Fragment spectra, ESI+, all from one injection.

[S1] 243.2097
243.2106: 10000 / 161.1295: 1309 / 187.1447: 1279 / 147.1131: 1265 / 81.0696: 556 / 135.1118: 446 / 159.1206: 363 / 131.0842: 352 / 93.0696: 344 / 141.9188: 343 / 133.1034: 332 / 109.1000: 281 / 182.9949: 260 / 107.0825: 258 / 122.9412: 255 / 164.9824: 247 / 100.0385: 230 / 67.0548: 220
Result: Best ion formula, uncertain: C18H27+. The call may need more than this one scan. Retention time: 10.9 min.

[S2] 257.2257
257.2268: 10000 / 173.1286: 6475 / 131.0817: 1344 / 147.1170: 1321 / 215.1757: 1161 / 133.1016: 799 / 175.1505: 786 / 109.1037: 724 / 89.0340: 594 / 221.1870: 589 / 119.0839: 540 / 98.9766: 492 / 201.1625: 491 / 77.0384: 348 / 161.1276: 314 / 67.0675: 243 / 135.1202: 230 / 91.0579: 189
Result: Low-mass fragments fit 147.1170 C11H15+, 133.1016 C10H13+, 77.0384 C6H5+. No confident formula. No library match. Retention time: 10.9 min.

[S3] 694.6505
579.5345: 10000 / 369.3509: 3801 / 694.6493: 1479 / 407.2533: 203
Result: Best ion formula, uncertain: C47H84NO2+. Class: Steroids and steroid derivatives. (p = 0.78). Retention time: 11.1 min.
Peak formulas, by exact mass: m/z 369.3509 C27H45+ | m/z 579.5345 C40H69NO+• | m/z 694.6493 precursor

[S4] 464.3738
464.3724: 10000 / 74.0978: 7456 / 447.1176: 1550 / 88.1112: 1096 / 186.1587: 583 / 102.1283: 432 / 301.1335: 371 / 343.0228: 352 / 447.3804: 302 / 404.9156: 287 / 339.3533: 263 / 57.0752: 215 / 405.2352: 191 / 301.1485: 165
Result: Best ion formula, uncertain: C28H50NO4+. A better scan would help confirm this. Retention time: 11.1 min.

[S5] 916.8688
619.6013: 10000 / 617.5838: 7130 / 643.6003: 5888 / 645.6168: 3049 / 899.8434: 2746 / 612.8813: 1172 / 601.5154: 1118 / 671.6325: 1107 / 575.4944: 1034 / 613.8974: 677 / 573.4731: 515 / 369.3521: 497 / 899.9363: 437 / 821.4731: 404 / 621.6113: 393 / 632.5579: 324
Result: Best ion formula, uncertain: C59H114NO5+. Retention time: 11.3 min.
Peak formulas, by exact mass: m/z 369.3521 C27H45+ | m/z 617.5838 C41H77O3+ | m/z 619.6013 C41H79O3+ | m/z 643.6003 C43H79O3+ | m/z 645.6168 C43H81O3+ | m/z 671.6325 C45H83O3+ | m/z 899.8434 C59H111O5+ (NH3 lost)

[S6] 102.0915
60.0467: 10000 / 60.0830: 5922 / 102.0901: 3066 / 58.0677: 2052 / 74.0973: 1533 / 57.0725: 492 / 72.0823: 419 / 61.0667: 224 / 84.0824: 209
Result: Best ion formula, uncertain: C5H12NO+. Retention time: 11.3 min.

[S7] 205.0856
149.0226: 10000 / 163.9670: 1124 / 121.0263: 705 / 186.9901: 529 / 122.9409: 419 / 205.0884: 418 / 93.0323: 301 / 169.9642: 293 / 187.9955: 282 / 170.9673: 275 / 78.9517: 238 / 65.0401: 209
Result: [M+H-H2O]+ of C12H14O4; probably Monobutyl phthalate, CCCCOC(=O)c1ccccc1C(=O)O or a near isomer. Class: Benzene and substituted derivatives. (p = 0.83). Retention time: 11.3 min.
Possible structures for C12H14O4 [M+H-H2O]+ (probability): Monobutyl phthalate, CCCCOC(=O)c1ccccc1C(=O)O 0.40 | none of these 0.60
Peak formulas, by exact mass: m/z 149.0226 C8H5O3+ (C4H8 lost)

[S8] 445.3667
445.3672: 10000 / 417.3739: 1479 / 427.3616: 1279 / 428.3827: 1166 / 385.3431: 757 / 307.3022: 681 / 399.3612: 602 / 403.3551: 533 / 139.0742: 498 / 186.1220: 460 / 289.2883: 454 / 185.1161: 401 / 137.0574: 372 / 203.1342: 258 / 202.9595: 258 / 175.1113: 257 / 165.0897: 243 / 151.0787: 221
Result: Mass differences fit C2H2O to 403.3551, CH2O2 to 399.3612, C2H4O2 to 385.3431. No confident formula. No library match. Retention time: 11.4 min.

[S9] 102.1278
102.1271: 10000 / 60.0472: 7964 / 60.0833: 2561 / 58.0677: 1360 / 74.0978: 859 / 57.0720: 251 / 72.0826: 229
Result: Best ion formula, uncertain: C6H16N+. Possibly formed in the source. Much of the strong signal is not assigned to this ion. Retention time: 11.4 min.

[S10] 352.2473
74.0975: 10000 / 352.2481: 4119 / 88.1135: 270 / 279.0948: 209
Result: The ion is C20H34NO4+. A better scan would help confirm this. Retention time: 11.5 min.

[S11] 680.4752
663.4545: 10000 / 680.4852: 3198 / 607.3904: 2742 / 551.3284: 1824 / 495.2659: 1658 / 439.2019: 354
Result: [M+NH4]+ of C42H63O4P; probably Tris(2,4-di-tert-butylphenyl)phosphate, CC(C)(C)c1ccc(OP(=O)(Oc2ccc(C(C)(C)C)cc2C(C)(C)C)Oc2ccc(C(C)(C)C)cc2C(C)(C)C)c(C(C)(C)C)c1 or a near isomer. Class: Organic phosphoric acids and derivatives. (p = 0.78). Retention time: 11.9 min.
Possible structures for C42H63O4P [M+NH4]+ (probability): Tris(2,4-di-tert-butylphenyl)phosphate, CC(C)(C)c1ccc(OP(=O)(Oc2ccc(C(C)(C)C)cc2C(C)(C)C)Oc2ccc(C(C)(C)C)cc2C(C)(C)C)c(C(C)(C)C)c1 0.36 | tris(3,5-ditert-butylphenyl) phosphate, CC(C)(C)c1cc(OP(=O)(Oc2cc(C(C)(C)C)cc(C(C)(C)C)c2)Oc2cc(C(C)(C)C)cc(C(C)(C)C)c2)cc(C(C)(C)C)c1 0.04 | none of these 0.60
Peak formulas, by exact mass: m/z 495.2659 C30H40O4P+ | m/z 551.3284 C34H48O4P+ | m/z 607.3904 C38H56O4P+ (C4H11N lost) | m/z 663.4545 C42H64O4P+ (NH3 lost) | m/z 680.4852 precursor

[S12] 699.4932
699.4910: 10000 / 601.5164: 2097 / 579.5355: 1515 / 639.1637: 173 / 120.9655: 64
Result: Likely formula C37H73O8P ([M+Na]+, ion C37H73NaO8P+). Class: Glycerophospholipids. A better scan would help confirm this. (p = 0.72). Retention time: 12.2 min.
Peak formulas, by exact mass: m/z 601.5164 C37H70NaO4+ (H3PO4 lost) | m/z 699.4910 precursor

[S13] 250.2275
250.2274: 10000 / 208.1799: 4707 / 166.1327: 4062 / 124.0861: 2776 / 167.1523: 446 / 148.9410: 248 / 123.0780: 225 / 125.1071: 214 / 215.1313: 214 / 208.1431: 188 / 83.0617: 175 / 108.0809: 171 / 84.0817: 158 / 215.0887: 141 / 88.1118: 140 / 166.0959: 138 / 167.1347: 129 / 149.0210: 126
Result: Likely formula C15H27N3 ([M+H]+, ion C15H28N3+). (p = 0.86). Retention time: 12.3 min.
Peak formulas, by exact mass: m/z 124.0861 C6H10N3+ | m/z 125.1071 C7H13N2+ | m/z 166.1327 C9H16N3+ (C6H12 lost) | m/z 208.1799 C12H22N3+ (C3H6 lost) | m/z 250.2274 precursor

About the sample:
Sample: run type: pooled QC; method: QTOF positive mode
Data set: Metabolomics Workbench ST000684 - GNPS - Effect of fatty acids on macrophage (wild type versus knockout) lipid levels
Tags: Metabolomics Workbench, ST000684, MS analysis
Accession: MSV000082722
